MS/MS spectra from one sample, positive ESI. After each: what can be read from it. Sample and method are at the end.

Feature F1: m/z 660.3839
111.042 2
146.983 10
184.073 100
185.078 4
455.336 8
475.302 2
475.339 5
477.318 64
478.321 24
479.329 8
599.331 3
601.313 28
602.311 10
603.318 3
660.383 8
Ion formula probably C31H60NNaO10P+. Confidence 0.54. RT 6.4 min.
Peak assignments: 475.339 = C27H48NaO5+; 477.318 = C26H46NaO6+; 479.329 = C28H48O4P+; 601.313 = C28H51NaO10P+ loss of C3H9N; 660.383 = precursor

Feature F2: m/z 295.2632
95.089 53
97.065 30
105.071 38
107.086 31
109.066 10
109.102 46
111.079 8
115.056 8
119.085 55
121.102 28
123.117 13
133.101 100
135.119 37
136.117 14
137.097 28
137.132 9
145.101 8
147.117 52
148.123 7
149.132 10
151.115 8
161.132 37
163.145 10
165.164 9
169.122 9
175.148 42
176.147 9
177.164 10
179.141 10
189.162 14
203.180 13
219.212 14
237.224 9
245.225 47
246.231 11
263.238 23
C19H35O2+; most likely C19H34O2 as [M+H]+. No structure assigned. Confidence 0.82. RT 6.9 min.
Peak assignments: 97.065 = C6H9O+; 107.086 = C8H11+; 109.102 = C8H13+; 119.085 = C9H11+; 121.102 = C9H13+; 123.117 = C9H15+; 133.101 = C10H13+; 137.097 = C9H13O+; 137.132 = C10H17+; 145.101 = C11H13+; 147.117 = C11H15+; 149.132 = C11H17+; 161.132 = C12H17+; 165.164 = C12H21+; 169.122 = C10H17O2+; 177.164 = C13H21+; 263.238 = C18H31O+ loss of CH4O

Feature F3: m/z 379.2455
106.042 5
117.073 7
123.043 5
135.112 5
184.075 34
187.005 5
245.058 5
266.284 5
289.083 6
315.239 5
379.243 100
Unknown. RT 6.6 min.

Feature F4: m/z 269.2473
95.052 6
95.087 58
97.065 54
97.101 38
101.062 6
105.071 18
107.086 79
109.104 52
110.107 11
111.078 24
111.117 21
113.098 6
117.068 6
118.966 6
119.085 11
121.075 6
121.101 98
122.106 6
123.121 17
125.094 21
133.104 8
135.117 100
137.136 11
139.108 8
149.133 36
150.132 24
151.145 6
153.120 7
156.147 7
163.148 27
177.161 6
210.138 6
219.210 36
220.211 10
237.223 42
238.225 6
Ranked ion formulas (unconfirmed): C17H33O2+ 0.48. Small ions: 111.117 C8H15+, 97.101 C7H13+, 97.065 C6H9O+. RT 6.7 min.

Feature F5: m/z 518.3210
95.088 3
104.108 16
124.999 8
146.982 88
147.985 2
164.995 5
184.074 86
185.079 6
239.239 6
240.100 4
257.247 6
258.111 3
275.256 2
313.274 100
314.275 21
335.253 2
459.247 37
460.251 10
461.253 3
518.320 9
Probably LPC 16:0, C24H50NO7P, as [M+Na]+. Confidence 0.71. RT 5.8 min.
Peak assignments: 104.108 = C5H14NO+; 146.982 = C2H5NaO4P+; 257.247 = C16H33O2+; 313.274 = C19H37O3+; 459.247 = C21H41NaO7P+ loss of C3H9N; 518.320 = precursor

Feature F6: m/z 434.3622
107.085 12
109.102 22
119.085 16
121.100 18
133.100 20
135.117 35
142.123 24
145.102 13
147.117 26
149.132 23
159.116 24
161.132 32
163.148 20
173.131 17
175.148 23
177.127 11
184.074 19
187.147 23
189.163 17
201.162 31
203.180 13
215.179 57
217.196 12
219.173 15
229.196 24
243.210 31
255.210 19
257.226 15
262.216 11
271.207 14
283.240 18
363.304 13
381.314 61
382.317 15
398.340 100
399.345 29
C27H48NO3+; most likely C27H47NO3 as [M+H]+. No structure assigned. Confidence 0.88. RT 5.9 min.
Peak assignments: 107.085 = C8H11+; 109.102 = C8H13+; 119.085 = C9H11+; 121.100 = C9H13+; 135.117 = C10H15+; 142.123 = C8H16NO+; 147.117 = C11H15+; 149.132 = C11H17+; 159.116 = C12H15+; 163.148 = C12H19+; 175.148 = C13H19+; 177.127 = C12H17O+; 187.147 = C14H19+; 203.180 = C15H23+; 215.179 = C16H23+; 257.226 = C19H29+; 262.216 = C17H28NO+; 363.304 = C27H39+ loss of H9NO3; 381.314 = C27H41O+ loss of 2 H2O + NH3
Chance of each structure for C27H47NO3 [M+H]+: CC(CCCC(C)C1CCC2C3C(O)CC4CC(O)CCC4(C)C3CCC12C)C(N)=O (in silico) (0.13); none of these (0.87)

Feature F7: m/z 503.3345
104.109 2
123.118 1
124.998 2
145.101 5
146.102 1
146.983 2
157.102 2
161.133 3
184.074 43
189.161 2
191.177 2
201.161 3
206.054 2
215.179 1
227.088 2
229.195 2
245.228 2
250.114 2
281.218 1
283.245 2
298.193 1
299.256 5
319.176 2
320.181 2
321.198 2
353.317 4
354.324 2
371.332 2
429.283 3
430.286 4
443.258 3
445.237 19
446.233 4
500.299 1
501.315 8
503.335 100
Small ions: 161.133 C12H17+, 145.101 C11H13+. RT 5.6 min.

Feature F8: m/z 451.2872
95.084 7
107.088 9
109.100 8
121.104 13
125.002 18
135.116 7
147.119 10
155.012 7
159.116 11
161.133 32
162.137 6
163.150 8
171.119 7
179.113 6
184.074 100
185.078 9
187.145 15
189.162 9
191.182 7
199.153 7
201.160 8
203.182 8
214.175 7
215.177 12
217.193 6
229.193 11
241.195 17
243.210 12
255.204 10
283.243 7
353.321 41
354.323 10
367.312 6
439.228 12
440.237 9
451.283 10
Small ions: 161.133 C12H17+. RT 5.6 min.

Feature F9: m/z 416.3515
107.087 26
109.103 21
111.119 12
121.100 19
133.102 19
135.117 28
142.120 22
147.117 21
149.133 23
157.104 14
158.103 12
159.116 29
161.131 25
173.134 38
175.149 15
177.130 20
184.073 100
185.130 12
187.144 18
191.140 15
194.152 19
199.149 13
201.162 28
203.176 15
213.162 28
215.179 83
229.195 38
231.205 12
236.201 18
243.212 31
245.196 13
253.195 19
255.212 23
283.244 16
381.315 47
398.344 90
Mass differences fit H2O + NH3 to 381.315. Small ions: 149.133 C11H17+, 147.117 C11H15+, 135.117 C10H15+, 133.102 C10H13+. RT 5.9 min.

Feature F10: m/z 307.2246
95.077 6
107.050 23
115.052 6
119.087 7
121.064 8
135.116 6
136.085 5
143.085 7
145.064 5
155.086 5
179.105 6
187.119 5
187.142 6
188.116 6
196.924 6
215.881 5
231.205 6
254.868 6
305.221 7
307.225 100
Small ions: 107.050 C7H7O+. RT 6.9 min.

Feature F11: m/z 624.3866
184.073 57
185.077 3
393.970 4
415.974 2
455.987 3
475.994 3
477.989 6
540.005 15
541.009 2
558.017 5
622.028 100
Ion formula probably C30H59NO10P+. Some main peaks are unassigned, so the spectrum may be mixed. RT 6.0 min.

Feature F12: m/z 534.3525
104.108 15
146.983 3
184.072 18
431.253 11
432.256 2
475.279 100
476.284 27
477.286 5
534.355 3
[M+Na]+ of C25H54NO7P; a weak lead is 1-O-(2-methoxyhexadecyl)-glycerol-3-phosphocholine, CCCCCCCCCCCCCCC(COCC(O)COP(=O)([O-])OCC[N+](C)(C)C)OC or something close to it. Confidence 0.55. RT 5.8 min.
Peak assignments: 104.108 = C5H14NO+; 431.253 = C20H41NaO6P+; 475.279 = C22H45NaO7P+ loss of C3H9N; 534.355 = precursor
Chance of each structure for C25H54NO7P [M+Na]+: 1-O-(2-methoxyhexadecyl)-glycerol-3-phosphocholine, CCCCCCCCCCCCCCC(COCC(O)COP(=O)([O-])OCC[N+](C)(C)C)OC (0.55); CCCCCCCCCCCCCCCC(C)(O)OCC(O)COP(=O)([O-])OCC[N+](C)(C)C (0.05); CCCCCCCCCCCCCCCCOCC(COP(=O)([O-])OCC[N+](C)(C)C)OCO (in silico) (0.03); none of these (0.37)

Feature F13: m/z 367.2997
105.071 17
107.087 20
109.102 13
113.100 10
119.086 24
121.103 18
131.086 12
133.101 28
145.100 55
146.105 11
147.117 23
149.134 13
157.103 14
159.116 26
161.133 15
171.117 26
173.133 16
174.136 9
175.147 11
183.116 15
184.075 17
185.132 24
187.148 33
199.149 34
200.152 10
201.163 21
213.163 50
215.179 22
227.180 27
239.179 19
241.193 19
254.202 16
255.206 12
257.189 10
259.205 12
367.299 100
Small ions: 171.117 C13H15+, 161.133 C12H17+, 147.117 C11H15+, 133.101 C10H13+, 119.086 C9H11+, 109.102 C8H13+. RT 5.6 min.

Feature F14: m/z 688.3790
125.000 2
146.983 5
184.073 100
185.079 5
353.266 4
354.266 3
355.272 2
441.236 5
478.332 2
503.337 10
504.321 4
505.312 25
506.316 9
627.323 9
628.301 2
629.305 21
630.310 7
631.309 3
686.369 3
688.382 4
Ion formula probably C32H60NNaO11P+. Confidence 0.76. RT 6.3 min.
Peak assignments: 146.983 = C2H5NaO4P+; 353.266 = C19H38NaO4+; 629.305 = C29H51NaO11P+ loss of C3H9N; 688.382 = precursor

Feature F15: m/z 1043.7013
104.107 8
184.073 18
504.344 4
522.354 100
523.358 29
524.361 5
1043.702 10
The ion is C52H105N2O14P2+. Some main peaks are unassigned, so the spectrum may be mixed. RT 6.0 min.

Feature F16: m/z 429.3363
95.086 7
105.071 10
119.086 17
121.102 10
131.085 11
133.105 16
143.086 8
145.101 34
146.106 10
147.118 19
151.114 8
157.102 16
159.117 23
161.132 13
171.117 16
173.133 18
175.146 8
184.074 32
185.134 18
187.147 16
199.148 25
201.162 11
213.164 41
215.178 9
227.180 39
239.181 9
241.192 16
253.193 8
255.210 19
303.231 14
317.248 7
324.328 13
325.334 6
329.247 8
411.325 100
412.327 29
Ranked ion formulas (unconfirmed): C28H45O3+ 0.96. Under C28H45O3+: main product ions: 411.325 C28H43O2+, 329.247 C22H33O2+, 317.248 C21H33O2+, 303.231 C20H31O2+, 255.210 C19H27+, 227.180 C17H23+, 213.164 C16H21+, 199.148 C15H19+, 185.134 C14H17+, 173.133 C13H17+, 171.117 C13H15+, 161.132 C12H17+, 159.117 C12H15+, 157.102 C12H13+, 147.118 C11H15+, 145.101 C11H13+, 143.086 C11H11+, 131.085 C10H11+, 121.102 C9H13+, 119.086 C9H11+, 105.071 C8H9+, 95.086 C7H11+. RT 6.4 min.

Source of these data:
Source given for the study: Chordata
Acquired on: maXis
Animal group: reptile
Extract: methanol (100%)
Method: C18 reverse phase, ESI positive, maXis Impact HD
Health: no disease reported
Material: feces (bile acid extract)
Title: TEST Bile Acids
